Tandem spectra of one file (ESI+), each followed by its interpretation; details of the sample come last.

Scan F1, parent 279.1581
| 95.0852 | 132 | "C7H11+"
| 109.1009 | 85 | "C8H13+"
| 123.1165 | 63 | "C9H15+"
| 137.1323 | 72 | "C10H17+"
| 149.0231 | 999 | "C8H5O3+"
| 209.1534 | 40 | "C13H21O2+ (loss of C3H2O2)"
| 261.2214 | 46 |
Which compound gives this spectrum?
C16H23O4+; most likely C16H22O4 as [M+H]+. No structure assigned. Class: Benzene and substituted derivatives. Confidence 0.96. Eluted at 511 s.
Candidates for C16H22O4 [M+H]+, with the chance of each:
- Dibutyl phthalate, CCCCOC(=O)c1ccccc1C(=O)OCCCC, p=0.30
- Diisobutyl phthalate, CC(C)COC(=O)c1ccccc1C(=O)OCC(C)C, p=0.07
- MEHP, CCCCC(CC)COC(=O)c1ccccc1C(=O)O, p=0.05
- not listed, p=0.58

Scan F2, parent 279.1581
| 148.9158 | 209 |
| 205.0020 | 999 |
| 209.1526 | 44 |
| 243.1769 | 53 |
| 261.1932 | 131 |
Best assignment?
The ion is C16H23O4+. A better scan would help confirm this. Some main peaks are unassigned, so the spectrum may be mixed. Eluted at 511 s.

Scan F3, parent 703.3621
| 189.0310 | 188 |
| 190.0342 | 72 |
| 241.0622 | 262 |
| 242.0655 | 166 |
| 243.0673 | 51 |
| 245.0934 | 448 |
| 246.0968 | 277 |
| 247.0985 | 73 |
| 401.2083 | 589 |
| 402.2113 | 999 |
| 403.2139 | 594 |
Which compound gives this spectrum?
Tentative composition C35H59O10P2+. What was isolated is the M+2 isotope of that ion. Eluted at 519 s.

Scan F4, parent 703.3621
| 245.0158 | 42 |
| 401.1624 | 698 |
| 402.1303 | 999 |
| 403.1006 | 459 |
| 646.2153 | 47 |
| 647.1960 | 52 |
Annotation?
Tentative composition C35H59O10P2+. What was isolated is the M+2 isotope of that ion. Eluted at 520 s.

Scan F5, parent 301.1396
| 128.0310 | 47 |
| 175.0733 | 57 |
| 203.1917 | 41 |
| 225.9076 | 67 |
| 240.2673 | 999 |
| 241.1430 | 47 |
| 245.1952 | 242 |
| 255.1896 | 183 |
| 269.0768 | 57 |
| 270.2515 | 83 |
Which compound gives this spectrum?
Tentative composition C16H22NaO4+. A better scan would help confirm this. Eluted at 522 s.

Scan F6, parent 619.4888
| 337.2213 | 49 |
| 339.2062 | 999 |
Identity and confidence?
Tentative composition C36H68NaO6+. A better scan would help confirm this. Eluted at 523 s.

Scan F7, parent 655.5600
| 104.9922 | 117 |
| 301.1389 | 76 |
| 301.2111 | 999 | "C15H29N2O4+"
| 328.8343 | 151 |
| 375.1819 | 136 |
| 377.1954 | 71 |
Identity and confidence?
Tentative composition C38H75N2O6+. A better scan would help confirm this. Confidence 0.78. Eluted at 524 s.

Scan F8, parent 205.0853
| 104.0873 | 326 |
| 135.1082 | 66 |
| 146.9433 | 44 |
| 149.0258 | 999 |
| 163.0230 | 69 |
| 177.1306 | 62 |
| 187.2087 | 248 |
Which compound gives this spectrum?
Tentative composition C12H13O3+. A better scan would help confirm this. Some main peaks are unassigned, so the spectrum may be mixed. Eluted at 526 s.

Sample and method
Sample origin: Homo sapiens
Acquired on: LTQ Velos ETD
Method: LC-MS/MS lipidomics positive mode
Clinical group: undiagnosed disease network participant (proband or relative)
Material: blood plasma
Study: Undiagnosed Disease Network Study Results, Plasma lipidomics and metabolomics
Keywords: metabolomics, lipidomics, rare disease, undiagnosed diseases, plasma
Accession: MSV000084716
